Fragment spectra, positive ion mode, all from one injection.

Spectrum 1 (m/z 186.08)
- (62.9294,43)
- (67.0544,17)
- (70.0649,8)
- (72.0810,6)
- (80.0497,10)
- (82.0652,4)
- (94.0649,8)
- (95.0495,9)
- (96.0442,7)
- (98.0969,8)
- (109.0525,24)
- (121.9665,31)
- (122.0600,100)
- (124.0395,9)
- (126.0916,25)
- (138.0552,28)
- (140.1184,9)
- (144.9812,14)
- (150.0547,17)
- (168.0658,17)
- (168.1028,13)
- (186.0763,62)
By mass alone: 98.0969 C6H12N+, 94.0649 C6H8N+, 80.0497 C5H6N+, 72.0810 C4H10N+, 70.0649 C4H8N+, 67.0544 C5H7+. No confident formula. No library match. Retention 9.8 min.

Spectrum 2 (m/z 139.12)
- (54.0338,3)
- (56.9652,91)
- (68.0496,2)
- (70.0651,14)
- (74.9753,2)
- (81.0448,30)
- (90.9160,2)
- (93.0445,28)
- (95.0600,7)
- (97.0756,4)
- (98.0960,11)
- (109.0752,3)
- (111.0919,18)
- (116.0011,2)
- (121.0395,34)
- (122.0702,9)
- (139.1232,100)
No confident formula. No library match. Retention 9.8 min.

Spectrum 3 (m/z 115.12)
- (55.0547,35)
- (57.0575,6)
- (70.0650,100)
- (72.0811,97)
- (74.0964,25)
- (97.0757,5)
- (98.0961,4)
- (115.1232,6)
No confident formula. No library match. Retention 9.8 min.

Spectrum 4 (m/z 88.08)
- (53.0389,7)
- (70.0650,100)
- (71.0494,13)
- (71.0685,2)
No confident formula. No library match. Retention 9.8 min.

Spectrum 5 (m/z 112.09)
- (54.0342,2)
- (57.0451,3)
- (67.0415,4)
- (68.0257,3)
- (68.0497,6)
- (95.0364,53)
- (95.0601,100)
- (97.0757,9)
No confident formula. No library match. Retention 9.8 min.

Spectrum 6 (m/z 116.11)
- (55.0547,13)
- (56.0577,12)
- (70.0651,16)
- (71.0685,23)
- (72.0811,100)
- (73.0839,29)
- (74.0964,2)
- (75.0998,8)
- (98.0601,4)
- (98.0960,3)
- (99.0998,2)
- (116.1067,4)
No confident formula. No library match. Retention 9.8 min.

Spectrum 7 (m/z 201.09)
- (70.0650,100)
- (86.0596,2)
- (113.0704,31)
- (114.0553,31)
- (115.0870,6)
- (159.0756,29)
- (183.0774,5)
By mass alone: 70.0650 C4H8N+. Commonly read as 70.0650 (proline immonium), though other structures fit. No confident formula. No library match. Retention 9.8 min.

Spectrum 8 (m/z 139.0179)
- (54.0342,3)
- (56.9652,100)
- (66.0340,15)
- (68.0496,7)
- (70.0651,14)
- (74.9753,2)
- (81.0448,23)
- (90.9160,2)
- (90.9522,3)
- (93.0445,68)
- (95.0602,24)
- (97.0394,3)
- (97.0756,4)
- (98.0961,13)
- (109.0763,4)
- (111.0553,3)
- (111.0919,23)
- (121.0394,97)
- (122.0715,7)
By mass alone: 93.0445 C5H5N2+, 66.0340 C4H4N+. No confident formula. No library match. Retention 9.8 min.

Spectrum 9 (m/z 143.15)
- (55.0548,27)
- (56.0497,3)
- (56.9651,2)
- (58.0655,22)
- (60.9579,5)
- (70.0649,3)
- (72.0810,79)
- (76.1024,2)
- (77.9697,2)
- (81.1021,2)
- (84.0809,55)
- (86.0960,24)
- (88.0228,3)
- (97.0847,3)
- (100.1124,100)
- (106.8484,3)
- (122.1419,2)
Possibly a dimer of the ion at 72.0810. No confident formula. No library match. Retention 9.8 min.

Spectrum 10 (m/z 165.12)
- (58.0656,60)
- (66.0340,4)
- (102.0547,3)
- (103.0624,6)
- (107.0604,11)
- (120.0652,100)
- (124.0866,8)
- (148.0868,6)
No confident formula. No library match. Retention 9.8 min.

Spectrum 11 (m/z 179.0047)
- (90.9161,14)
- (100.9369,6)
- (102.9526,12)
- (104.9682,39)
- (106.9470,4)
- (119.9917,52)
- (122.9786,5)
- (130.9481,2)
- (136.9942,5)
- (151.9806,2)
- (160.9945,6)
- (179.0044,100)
Reads as inorganic or metal-containing ion. Retention 9.8 min.

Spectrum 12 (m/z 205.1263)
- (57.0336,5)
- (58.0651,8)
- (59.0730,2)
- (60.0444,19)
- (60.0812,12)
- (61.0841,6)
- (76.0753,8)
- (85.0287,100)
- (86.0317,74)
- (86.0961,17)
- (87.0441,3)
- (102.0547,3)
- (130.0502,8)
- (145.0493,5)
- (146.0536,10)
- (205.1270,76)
Ion formula C9H18NO4+; adduct and structure open. Likely class: Carboxylic acids and derivatives. The selected precursor is its M+1 isotope peak. Retention 9.8 min.

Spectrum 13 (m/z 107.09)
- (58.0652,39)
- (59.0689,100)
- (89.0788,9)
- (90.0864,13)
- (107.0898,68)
Ion formula C4H12NO2+; adduct and structure open. The selected precursor is its M+1 isotope peak. Retention 9.8 min.

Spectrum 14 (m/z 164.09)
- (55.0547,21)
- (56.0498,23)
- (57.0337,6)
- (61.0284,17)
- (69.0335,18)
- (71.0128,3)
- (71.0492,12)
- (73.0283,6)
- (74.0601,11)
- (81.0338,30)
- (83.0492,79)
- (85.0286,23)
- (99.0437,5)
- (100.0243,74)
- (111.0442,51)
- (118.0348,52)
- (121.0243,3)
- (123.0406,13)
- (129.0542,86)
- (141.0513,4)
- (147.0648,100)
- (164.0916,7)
By mass alone: 74.0601 C3H8NO+, 73.0283 C3H5O2+, 71.0492 C4H7O+, 61.0284 C2H5O2+, 57.0337 C3H5O+. No confident formula. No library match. Retention 9.8 min.

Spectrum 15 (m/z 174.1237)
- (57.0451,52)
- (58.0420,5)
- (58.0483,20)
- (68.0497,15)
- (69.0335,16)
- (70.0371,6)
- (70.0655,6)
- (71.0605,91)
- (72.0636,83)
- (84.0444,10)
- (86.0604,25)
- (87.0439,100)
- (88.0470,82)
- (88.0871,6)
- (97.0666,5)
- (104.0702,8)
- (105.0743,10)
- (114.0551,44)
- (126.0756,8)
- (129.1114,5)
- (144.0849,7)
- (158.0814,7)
By mass alone: 114.0551 C5H8NO2+, 104.0702 C4H10NO2+, 88.0871 C3H10N3+, 87.0439 C4H7O2+, 86.0604 C4H8NO+, 84.0444 C4H6NO+, 71.0605 C3H7N2+, 70.0655 C4H8N+, 69.0335 C4H5O+, 68.0497 C4H6N+, 57.0451 C2H5N2+. No confident formula. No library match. Retention 9.8 min.

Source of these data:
Organism: Homo sapiens
Mass spectrometer: Q Exactive
Preparation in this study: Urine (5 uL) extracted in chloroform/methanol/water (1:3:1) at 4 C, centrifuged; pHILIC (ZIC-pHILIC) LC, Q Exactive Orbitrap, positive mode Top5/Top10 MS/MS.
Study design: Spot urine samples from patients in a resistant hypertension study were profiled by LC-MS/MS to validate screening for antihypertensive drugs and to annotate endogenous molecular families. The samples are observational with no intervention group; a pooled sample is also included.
Clinical group: resistant hypertension patients
Smoking: ExSmoker
Material: urine
Method: pHILIC, Q Exactive, positive mode MS/MS
Extract: chloroform/methanol/water (1:3:1)
Data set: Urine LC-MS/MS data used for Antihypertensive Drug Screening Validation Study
